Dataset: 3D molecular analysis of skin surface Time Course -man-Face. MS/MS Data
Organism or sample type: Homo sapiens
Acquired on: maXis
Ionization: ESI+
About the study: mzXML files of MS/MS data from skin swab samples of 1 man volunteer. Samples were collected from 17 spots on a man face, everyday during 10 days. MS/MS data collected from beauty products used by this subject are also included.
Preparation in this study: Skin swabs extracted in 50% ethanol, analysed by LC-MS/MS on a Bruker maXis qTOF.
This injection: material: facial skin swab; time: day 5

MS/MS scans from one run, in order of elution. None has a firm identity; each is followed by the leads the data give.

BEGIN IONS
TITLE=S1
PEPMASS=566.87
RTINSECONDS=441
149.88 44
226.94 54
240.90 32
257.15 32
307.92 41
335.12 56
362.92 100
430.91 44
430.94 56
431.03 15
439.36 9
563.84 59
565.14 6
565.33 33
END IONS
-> Reads as inorganic or metal-containing ion.

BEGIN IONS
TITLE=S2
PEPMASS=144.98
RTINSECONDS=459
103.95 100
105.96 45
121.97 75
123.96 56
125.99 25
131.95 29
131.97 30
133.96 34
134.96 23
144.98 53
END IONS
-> Reads as inorganic or metal-containing ion.

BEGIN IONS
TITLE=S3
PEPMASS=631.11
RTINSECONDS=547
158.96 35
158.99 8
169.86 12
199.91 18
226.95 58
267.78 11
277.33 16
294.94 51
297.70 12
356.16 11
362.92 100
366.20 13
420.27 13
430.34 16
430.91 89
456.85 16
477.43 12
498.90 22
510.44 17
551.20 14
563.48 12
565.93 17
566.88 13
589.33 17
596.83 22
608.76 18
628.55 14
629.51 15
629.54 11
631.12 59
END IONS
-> Reads as inorganic or metal-containing ion.

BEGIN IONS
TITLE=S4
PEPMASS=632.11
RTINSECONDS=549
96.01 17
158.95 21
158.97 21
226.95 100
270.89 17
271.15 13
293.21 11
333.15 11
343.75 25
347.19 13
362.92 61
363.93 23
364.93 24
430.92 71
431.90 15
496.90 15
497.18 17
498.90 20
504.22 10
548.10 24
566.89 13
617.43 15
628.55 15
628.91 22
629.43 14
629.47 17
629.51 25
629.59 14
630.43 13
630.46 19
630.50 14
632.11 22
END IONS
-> Reads as inorganic or metal-containing ion.

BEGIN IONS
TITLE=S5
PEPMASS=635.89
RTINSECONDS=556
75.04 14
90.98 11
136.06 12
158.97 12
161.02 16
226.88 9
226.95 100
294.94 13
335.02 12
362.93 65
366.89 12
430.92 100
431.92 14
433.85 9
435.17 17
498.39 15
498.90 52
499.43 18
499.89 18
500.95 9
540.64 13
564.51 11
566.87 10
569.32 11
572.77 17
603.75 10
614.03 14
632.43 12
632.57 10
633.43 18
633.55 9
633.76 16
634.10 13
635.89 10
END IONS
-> Reads as inorganic or metal-containing ion.

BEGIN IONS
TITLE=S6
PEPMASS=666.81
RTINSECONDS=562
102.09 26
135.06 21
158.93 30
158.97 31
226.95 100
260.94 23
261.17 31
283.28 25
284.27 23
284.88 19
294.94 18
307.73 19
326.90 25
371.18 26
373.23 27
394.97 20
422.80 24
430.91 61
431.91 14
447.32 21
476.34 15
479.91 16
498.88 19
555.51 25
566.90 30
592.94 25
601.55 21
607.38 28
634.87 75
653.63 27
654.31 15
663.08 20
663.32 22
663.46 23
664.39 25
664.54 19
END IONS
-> Reads as inorganic or metal-containing ion.
